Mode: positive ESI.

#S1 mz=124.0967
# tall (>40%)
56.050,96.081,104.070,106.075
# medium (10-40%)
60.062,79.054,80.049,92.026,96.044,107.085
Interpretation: Best ion formula, uncertain: C4H14NO3+. Another ion of the same compound would help confirm this. Observed at 651 s.

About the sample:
MS platform: Q Exactive HF
Sample: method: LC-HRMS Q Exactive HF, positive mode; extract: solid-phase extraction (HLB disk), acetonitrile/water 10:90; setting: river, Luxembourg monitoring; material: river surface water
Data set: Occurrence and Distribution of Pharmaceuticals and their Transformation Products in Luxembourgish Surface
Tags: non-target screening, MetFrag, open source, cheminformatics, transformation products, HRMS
